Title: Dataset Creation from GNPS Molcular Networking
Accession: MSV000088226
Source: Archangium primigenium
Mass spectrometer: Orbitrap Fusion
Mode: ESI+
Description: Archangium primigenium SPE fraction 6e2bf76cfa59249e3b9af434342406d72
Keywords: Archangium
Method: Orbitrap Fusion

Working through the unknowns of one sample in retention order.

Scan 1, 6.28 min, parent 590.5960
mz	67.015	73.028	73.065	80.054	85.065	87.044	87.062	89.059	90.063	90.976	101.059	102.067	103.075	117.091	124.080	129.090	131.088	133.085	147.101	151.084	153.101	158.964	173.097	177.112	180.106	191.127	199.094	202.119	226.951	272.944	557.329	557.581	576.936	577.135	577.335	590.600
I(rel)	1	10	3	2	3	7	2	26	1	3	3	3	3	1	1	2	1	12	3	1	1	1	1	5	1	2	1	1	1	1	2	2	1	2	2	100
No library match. Formula: undetermined. Small ions: 147.101 C7H15O3+, 129.090 C7H13O2+, 117.091 C6H13O2+, 103.075 C5H11O2+, 101.059 C5H9O2+, 89.059 C4H9O2+, 87.044 C4H7O2+, 85.065 C5H9O+, 73.065 C4H9O+, 73.028 C3H5O2+. Possible markers: 89.059 (polyethylene glycol unit).

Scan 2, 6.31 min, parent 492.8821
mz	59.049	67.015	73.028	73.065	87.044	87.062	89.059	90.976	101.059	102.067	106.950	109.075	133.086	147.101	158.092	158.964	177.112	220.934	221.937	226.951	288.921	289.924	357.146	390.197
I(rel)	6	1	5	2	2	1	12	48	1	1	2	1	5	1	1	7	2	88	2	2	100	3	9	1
Reads as inorganic or metal-containing ion. (p = 0.80)

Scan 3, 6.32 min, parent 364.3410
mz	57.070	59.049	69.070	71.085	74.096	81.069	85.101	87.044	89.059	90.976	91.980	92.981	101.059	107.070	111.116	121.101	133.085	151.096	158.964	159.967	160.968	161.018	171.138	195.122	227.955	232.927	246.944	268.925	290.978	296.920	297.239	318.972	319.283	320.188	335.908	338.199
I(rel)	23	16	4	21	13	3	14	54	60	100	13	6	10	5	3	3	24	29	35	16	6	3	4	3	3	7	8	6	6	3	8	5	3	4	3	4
assignment	C4H9+	C3H7O+	C5H9+	C5H11+	-	-	C6H13+	C4H7O2+	-	-	-	-	C5H9O2+	C4H11O3+	-	-	-	C6H15O4+	-	-	-	-	-	-	-	-	-	-	-	-	-	-	-	-	-	-
Tentative composition C20H46NO4+. This scan alone may not settle the call. (p = 0.81)

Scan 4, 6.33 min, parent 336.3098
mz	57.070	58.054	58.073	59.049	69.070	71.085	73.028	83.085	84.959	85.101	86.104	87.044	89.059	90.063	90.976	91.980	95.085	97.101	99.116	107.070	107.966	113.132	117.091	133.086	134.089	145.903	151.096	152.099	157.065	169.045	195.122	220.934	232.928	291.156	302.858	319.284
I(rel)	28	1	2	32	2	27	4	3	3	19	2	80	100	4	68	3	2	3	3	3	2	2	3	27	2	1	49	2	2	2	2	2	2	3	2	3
assignment	C4H9+	-	-	C3H7O+	-	C5H11+	-	-	-	C6H13+	-	C4H7O2+	-	-	-	-	-	-	-	-	-	-	-	-	-	-	C6H15O4+ loss of C12H27N	-	-	-	-	-	-	-	-	-
[M+NH4]+ of C18H38O4; probably Triethylene Glycol Monododecyl Ether, CCCCCCCCCCCCOCCOCCOCCO or a near isomer. Class: Organooxygen compounds. (p = 0.88).
Structure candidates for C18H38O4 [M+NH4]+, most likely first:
- Triethylene Glycol Monododecyl Ether, CCCCCCCCCCCCOCCOCCOCCO 49%
- something else 51%

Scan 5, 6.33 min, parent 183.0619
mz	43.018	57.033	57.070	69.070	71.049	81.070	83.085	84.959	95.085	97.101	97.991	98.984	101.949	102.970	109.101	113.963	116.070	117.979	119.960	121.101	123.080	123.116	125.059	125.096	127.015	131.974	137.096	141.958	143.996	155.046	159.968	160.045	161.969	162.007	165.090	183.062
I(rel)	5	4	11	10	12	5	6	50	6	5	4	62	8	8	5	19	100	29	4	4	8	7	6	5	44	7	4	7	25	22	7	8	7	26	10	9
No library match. Formula: undetermined. Small ions: 116.070 C5H10NO2+, 83.085 C6H11+, 81.070 C6H9+, 71.049 C4H7O+, 69.070 C5H9+, 57.070 C4H9+.

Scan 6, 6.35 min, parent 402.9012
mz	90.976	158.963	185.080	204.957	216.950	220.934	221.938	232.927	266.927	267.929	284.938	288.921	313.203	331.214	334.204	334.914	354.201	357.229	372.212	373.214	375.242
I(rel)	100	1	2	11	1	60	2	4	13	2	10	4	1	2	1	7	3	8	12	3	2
Reads as inorganic or metal-containing ion. (p = 0.80)

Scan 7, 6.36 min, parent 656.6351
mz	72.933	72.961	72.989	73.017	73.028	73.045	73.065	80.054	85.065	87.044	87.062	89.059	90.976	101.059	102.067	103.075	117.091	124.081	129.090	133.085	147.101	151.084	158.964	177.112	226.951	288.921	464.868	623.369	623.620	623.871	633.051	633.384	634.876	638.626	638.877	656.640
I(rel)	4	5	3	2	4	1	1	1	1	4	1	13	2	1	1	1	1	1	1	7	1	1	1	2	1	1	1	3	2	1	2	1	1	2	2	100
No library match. Formula: undetermined. Precursor loses H2O to 638.626. Small ions: 147.101 C7H15O3+, 129.090 C7H13O2+, 117.091 C6H13O2+, 103.075 C5H11O2+, 101.059 C5H9O2+, 89.059 C4H9O2+, 87.044 C4H7O2+, 85.065 C5H9O+, 73.065 C4H9O+, 73.028 C3H5O2+. Possible markers: 89.059 (polyethylene glycol unit).

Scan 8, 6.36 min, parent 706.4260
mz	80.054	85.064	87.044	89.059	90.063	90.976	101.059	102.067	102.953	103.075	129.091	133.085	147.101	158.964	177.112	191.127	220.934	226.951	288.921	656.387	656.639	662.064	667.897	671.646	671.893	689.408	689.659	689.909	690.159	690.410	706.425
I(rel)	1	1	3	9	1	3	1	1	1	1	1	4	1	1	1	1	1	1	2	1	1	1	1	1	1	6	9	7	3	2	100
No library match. Formula: undetermined. Small ions: 147.101 C7H15O3+, 129.091 C7H13O2+, 103.075 C5H11O2+, 101.059 C5H9O2+, 89.059 C4H9O2+, 87.044 C4H7O2+, 85.064 C5H9O+. Possible markers: 89.059 (polyethylene glycol unit).
